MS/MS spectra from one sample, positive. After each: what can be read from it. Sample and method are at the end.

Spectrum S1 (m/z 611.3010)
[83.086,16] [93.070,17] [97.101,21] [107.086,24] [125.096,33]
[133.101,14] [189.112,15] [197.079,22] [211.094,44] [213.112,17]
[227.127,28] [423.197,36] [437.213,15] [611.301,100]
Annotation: Ion formula probably C29H48NaO12+. Observed at 3.6 min.
Annotated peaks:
  611.301 C29H48NaO12+ (precursor)
  437.213 C21H34NaO8+
  423.197 C20H32NaO8+
  227.127 C12H19O4+
  213.112 C11H17O4+
  211.094 C9H16NaO4+
  197.079 C8H14NaO4+
  189.112 C9H17O4+
  133.101 C10H13+
  125.096 C8H13O+
  107.086 C8H11+
  97.101 C7H13+
  93.070 C7H9+
  83.086 C6H11+

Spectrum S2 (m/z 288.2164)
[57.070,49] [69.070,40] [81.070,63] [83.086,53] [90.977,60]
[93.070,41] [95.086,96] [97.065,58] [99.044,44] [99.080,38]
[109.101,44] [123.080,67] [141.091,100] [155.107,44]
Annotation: C15H30NO4+; most likely C15H26O4 as [M+NH4]+. No structure assigned. Confidence 0.81. Observed at 3.5 min.
Annotated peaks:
  155.107 C9H15O2+
  141.091 C8H13O2+
  123.080 C8H11O+
  109.101 C8H13+
  99.080 C6H11O+
  99.044 C5H7O2+
  97.065 C6H9O+
  95.086 C7H11+
  93.070 C7H9+
  83.086 C6H11+
  81.070 C6H9+
  69.070 C5H9+
  57.070 C4H9+

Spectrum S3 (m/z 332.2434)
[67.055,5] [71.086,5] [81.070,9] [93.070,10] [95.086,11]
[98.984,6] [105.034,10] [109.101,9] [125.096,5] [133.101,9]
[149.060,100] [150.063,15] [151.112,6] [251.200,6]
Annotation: C17H34NO5+; most likely C17H30O5 as [M+NH4]+. No structure assigned. Confidence 0.75. Observed at 3.5 min.
Annotated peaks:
  251.200 C16H27O2+ loss of CH7NO3
  151.112 C10H15O+
  149.060 C9H9O2+
  133.101 C10H13+
  125.096 C8H13O+
  109.101 C8H13+
  105.034 C7H5O+
  95.086 C7H11+
  93.070 C7H9+
  81.070 C6H9+
  71.086 C5H11+
  67.055 C5H7+

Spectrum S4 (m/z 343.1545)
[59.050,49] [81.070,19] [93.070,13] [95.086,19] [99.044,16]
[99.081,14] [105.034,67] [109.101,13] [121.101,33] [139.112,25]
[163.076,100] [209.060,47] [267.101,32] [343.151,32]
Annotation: C20H23O5+; most likely C20H22O5 as [M+H]+. No structure assigned. Confidence 0.83. Observed at 3.6 min.
Possible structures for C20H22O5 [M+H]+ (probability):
  Di(propylene glycol) dibenzoate, CC(COCC(C)OC(=O)c1ccccc1)OC(=O)c1ccccc1, p=0.08
  2-(2-benzoyloxypropoxy)propyl benzoate, CC(COC(=O)c1ccccc1)OCC(C)OC(=O)c1ccccc1, p=0.04
  3-(2-benzoyloxypropoxy)propyl benzoate, CC(COCCCOC(=O)c1ccccc1)OC(=O)c1ccccc1, p=0.04
  [4-benzoyloxy-2-(hydroxymethyl)pentyl] benzoate, CC(CC(CO)COC(=O)c1ccccc1)OC(=O)c1ccccc1, p=0.04
  none of these, p=0.80
Annotated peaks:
  343.151 C20H23O5+ (precursor)
  267.101 C17H15O3+ loss of C3H8O2
  209.060 C14H9O2+
  163.076 C10H11O2+
  139.112 C9H15O+
  121.101 C9H13+
  109.101 C8H13+
  105.034 C7H5O+
  99.081 C6H11O+
  99.044 C5H7O2+
  95.086 C7H11+
  93.070 C7H9+
  81.070 C6H9+
  59.050 C3H7O+

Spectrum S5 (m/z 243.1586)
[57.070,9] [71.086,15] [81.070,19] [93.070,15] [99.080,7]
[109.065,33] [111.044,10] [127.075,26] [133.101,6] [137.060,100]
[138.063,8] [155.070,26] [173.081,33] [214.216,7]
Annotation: C13H23O4+; most likely C13H22O4 as [M+H]+. No structure assigned. Confidence 0.94. Observed at 3.5 min.
Annotated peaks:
  173.081 C8H13O4+ loss of C5H10
  155.070 C8H11O3+ loss of C5H12O
  133.101 C10H13+
  127.075 C7H11O2+
  111.044 C6H7O2+
  109.065 C7H9O+
  99.080 C6H11O+
  93.070 C7H9+
  81.070 C6H9+
  71.086 C5H11+
  57.070 C4H9+

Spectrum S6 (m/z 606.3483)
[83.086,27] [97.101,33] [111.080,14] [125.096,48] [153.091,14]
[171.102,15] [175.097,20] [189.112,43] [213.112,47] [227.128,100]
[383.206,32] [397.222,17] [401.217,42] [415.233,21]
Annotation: Ion formula probably C29H52NO12+. Observed at 3.5 min.
Annotated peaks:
  415.233 C21H35O8+
  401.217 C20H33O8+
  397.222 C21H33O7+
  383.206 C20H31O7+
  227.128 C12H19O4+
  213.112 C11H17O4+
  189.112 C9H17O4+
  175.097 C8H15O4+
  171.102 C9H15O3+
  153.091 C9H13O2+
  125.096 C8H13O+
  111.080 C7H11O+
  97.101 C7H13+
  83.086 C6H11+

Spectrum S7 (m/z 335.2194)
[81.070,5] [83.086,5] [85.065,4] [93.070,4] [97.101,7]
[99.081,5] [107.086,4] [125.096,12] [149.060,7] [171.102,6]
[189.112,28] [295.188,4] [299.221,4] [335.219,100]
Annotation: C18H32NaO4+; most likely C18H32O4 as [M+Na]+. No structure assigned. This scan alone may not settle the call. Confidence 0.91. Observed at 3.5 min.
Annotated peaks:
  335.219 C18H32NaO4+ (precursor)
  295.188 C15H28NaO4+ loss of C3H4
  189.112 C9H17O4+
  171.102 C9H15O3+
  149.060 C9H9O2+
  125.096 C8H13O+
  107.086 C8H11+
  99.081 C6H11O+
  97.101 C7H13+
  93.070 C7H9+
  85.065 C5H9O+
  83.086 C6H11+
  81.070 C6H9+

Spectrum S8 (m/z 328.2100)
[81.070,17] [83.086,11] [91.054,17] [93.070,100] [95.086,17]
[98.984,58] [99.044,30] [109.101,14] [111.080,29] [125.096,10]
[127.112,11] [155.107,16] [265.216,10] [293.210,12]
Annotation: C17H30NO5+; most likely C17H26O5 as [M+NH4]+. No structure assigned. Confidence 0.87. Observed at 3.5 min.
Annotated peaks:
  155.107 C9H15O2+
  127.112 C8H15O+
  125.096 C8H13O+
  111.080 C7H11O+
  109.101 C8H13+
  99.044 C5H7O2+
  95.086 C7H11+
  93.070 C7H9+
  91.054 C7H7+
  83.086 C6H11+
  81.070 C6H9+

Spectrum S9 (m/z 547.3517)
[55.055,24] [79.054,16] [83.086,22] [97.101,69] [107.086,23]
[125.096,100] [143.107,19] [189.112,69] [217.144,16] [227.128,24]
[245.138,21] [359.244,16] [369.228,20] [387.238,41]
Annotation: Ion formula probably C28H51O10+. This ion alone may not settle the call. Confidence 0.57. Observed at 3.5 min.
Annotated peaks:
  387.238 C20H35O7+
  369.228 C20H33O6+
  359.244 C19H35O6+
  245.138 C12H21O5+
  227.128 C12H19O4+
  217.144 C11H21O4+
  189.112 C9H17O4+
  143.107 C8H15O2+
  125.096 C8H13O+
  107.086 C8H11+
  97.101 C7H13+
  83.086 C6H11+
  79.054 C6H7+
  55.055 C4H7+

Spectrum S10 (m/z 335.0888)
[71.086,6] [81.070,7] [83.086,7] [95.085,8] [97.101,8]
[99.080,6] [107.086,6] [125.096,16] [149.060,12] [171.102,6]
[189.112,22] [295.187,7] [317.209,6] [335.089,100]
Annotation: The ion is C18H16NaO5+. This ion alone may not settle the call. Observed at 3.6 min.

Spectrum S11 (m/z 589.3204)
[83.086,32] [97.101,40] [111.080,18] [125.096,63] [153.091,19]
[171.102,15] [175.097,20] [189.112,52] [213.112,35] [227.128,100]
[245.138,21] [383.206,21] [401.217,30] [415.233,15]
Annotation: Ion formula probably C29H49O12+. Observed at 3.5 min.
Annotated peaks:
  415.233 C21H35O8+
  401.217 C20H33O8+
  383.206 C20H31O7+
  245.138 C12H21O5+
  227.128 C12H19O4+
  213.112 C11H17O4+
  189.112 C9H17O4+
  175.097 C8H15O4+
  171.102 C9H15O3+
  153.091 C9H13O2+
  125.096 C8H13O+
  111.080 C7H11O+
  97.101 C7H13+
  83.086 C6H11+

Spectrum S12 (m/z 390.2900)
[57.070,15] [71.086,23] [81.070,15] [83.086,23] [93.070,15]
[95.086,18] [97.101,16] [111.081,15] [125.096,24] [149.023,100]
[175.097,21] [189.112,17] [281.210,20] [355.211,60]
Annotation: Low-mass fragments fit 97.101 C7H13+, 95.086 C7H11+, 93.070 C7H9+, 83.086 C6H11+, 81.070 C6H9+, 71.086 C5H11+, 57.070 C4H9+. Observed at 3.5 min.

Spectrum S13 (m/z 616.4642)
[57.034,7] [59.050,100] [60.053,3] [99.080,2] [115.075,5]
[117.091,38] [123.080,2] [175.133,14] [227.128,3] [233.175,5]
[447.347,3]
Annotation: Likely PPG (10), CC(O)COC(C)COC(C)COC(C)COC(C)COC(C)COC(C)COC(C)COC(C)COC(C)CO (C30H62O11, [M+NH4]+). Class: Organooxygen compounds. Confidence 0.81. Observed at 3.5 min.
Possible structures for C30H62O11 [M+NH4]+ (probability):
  PPG (10), CC(O)COC(C)COC(C)COC(C)COC(C)COC(C)COC(C)COC(C)COC(C)COC(C)CO, p=0.81
  CC(O)COC(C)COC(C)COC(C)COC(C)COCC(C)OCC(C)OCC(C)OCC(C)OCC(C)O, p=0.06
  none of these, p=0.13
Annotated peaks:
  233.175 C12H25O4+
  175.133 C9H19O3+
  117.091 C6H13O2+
  115.075 C6H11O2+
  59.050 C3H7O+
  57.034 C3H5O+

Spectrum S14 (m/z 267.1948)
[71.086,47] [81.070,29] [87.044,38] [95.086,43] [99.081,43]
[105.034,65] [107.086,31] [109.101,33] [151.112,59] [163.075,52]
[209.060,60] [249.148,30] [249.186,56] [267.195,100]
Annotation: Ion formula probably C16H27O3+. Confidence 0.79. Observed at 3.6 min.
Annotated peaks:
  267.195 C16H27O3+ (precursor)
  249.186 C16H25O2+ loss of H2O
  151.112 C10H15O+
  109.101 C8H13+
  107.086 C8H11+
  105.034 C7H5O+
  99.081 C6H11O+
  95.086 C7H11+
  87.044 C4H7O2+
  81.070 C6H9+
  71.086 C5H11+

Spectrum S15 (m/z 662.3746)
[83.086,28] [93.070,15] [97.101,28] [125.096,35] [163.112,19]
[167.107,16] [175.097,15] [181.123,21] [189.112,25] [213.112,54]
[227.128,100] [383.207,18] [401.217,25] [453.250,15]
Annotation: Ion formula probably C32H56NO13+. Confidence 0.78. Observed at 3.6 min.
Annotated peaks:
  453.250 C24H37O8+
  401.217 C20H33O8+
  383.207 C20H31O7+
  227.128 C12H19O4+
  213.112 C11H17O4+
  189.112 C9H17O4+
  181.123 C11H17O2+
  175.097 C8H15O4+
  167.107 C10H15O2+
  163.112 C11H15O+
  125.096 C8H13O+
  97.101 C7H13+
  93.070 C7H9+
  83.086 C6H11+

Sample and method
Source: Homo sapiens
Acquired on: Q Exactive
Time: day 5
Material: arm skin swab
Method: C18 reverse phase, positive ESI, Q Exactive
Extract: ethanol-water (9:1)
Tags: SEED, untargeted metabolomics, fecal
MassIVE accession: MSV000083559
